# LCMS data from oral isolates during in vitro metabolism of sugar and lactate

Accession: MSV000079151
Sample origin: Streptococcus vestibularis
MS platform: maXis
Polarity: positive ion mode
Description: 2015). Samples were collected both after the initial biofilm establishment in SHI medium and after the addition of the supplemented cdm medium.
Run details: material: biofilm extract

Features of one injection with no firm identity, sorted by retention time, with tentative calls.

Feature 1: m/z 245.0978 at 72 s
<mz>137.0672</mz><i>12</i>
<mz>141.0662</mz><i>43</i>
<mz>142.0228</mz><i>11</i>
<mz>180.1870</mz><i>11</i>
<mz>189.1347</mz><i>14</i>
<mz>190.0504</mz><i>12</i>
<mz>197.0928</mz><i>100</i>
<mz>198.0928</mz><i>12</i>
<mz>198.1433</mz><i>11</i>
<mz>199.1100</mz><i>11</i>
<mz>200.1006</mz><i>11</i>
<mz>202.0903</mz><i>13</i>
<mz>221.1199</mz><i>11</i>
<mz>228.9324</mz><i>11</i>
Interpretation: Precursor loses HNCO to 202.0903, CH4S to 197.0928. [M+H]+ of C10H16N2O3S; a weak lead is CSCCC1NC(=O)C2CC(O)CN2C1=O or something close to it. A better scan would help confirm this. Confidence 0.52.
Chance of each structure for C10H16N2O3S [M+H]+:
  CSCCC1NC(=O)C2CC(O)CN2C1=O 52%
  other 48%

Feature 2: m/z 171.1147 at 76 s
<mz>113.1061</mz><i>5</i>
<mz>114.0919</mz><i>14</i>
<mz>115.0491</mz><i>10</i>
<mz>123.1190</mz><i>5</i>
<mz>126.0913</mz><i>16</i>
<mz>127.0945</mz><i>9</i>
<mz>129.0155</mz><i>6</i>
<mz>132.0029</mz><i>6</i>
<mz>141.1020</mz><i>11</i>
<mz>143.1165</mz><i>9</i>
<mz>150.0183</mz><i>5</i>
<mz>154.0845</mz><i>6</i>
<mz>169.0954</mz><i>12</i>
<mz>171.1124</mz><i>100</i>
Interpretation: Precursor loses CH2O to 141.1020, CH3NO to 126.0913. Fragments: 141.1020 C7H13N2O+, 126.0913 C7H12NO+, 114.0919 C6H12NO+. Likely formula C8H14N2O2 ([M+H]+, ion C8H15N2O2+).

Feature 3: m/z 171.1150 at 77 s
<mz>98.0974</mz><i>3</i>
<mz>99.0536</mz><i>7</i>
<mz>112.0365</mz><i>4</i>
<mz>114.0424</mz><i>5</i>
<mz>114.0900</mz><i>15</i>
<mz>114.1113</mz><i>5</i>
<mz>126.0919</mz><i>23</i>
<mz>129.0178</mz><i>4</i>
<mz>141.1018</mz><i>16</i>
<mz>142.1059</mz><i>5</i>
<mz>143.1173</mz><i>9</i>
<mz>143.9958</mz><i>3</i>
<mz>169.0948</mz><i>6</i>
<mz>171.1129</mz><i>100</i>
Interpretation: Precursor loses CH3NO to 126.0919. Main product ions: 141.1018 C7H13N2O+, 126.0919 C7H12NO+. Likely formula C8H14N2O2 ([M+H]+, ion C8H15N2O2+). Confidence 0.79.

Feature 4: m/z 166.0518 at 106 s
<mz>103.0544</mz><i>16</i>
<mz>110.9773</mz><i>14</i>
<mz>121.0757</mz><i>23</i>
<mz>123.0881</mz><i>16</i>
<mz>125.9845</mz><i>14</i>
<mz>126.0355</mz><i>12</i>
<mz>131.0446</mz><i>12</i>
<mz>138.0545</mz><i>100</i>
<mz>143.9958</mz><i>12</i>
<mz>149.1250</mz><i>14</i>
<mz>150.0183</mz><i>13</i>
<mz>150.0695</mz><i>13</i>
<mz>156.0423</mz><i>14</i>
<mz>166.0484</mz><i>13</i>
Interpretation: Main product ions: 150.0183 C7H4NO3+, 138.0545 C7H8NO2+. Best ion formula, uncertain: C8H8NO3+. Some main peaks are unassigned, so the spectrum may be mixed.

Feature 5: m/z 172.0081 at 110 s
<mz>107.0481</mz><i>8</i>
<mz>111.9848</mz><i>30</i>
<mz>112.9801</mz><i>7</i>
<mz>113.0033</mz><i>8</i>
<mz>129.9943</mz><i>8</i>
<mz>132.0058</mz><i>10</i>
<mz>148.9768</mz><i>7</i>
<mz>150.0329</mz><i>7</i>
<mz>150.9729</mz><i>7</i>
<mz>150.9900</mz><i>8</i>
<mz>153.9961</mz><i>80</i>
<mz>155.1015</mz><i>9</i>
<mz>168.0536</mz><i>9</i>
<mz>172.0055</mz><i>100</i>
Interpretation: Precursor loses H2O to 153.9961, C2H4O2 to 111.9848. Likely formula C6H5NO3S ([M+H]+, ion C6H6NO3S+). A better scan would help confirm this. Confidence 0.78.
Chance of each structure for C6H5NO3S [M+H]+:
  2-acetyl-1,3-thiazole-4-carboxylic acid, CC(=O)c1nc(C(=O)O)cs1 31%
  other 69%

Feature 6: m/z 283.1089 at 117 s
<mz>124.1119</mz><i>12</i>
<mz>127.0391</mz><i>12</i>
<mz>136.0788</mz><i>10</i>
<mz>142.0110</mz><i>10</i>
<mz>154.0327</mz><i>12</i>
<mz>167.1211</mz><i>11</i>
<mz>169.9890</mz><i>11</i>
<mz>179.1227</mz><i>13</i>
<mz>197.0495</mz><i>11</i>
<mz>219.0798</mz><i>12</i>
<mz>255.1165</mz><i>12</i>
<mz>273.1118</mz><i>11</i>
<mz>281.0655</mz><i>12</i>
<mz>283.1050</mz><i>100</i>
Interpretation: The ion is C14H16N2NaO3+. This ion alone may not settle the call.

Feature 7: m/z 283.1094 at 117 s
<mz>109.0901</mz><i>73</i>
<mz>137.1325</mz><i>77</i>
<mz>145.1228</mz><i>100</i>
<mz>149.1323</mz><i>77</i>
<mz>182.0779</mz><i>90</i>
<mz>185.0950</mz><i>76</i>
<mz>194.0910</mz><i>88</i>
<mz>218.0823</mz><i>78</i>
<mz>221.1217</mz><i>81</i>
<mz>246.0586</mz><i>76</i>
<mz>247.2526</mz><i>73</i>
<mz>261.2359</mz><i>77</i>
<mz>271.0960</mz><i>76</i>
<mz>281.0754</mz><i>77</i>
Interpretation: The ion is C14H16N2NaO3+. This ion alone may not settle the call.

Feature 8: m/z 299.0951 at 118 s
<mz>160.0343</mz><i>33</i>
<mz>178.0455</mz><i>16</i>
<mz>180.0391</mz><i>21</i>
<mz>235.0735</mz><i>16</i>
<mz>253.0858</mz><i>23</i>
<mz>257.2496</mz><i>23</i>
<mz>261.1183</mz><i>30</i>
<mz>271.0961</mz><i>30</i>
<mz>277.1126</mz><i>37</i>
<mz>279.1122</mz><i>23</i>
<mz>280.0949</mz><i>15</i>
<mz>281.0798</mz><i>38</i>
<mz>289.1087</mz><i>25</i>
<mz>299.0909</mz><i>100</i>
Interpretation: Precursor loses CO to 271.0961, CH2O2 to 253.0858. Best ion formula, uncertain: C17H15O5+. A better scan would help confirm this. Some main peaks are unassigned, so the spectrum may be mixed.
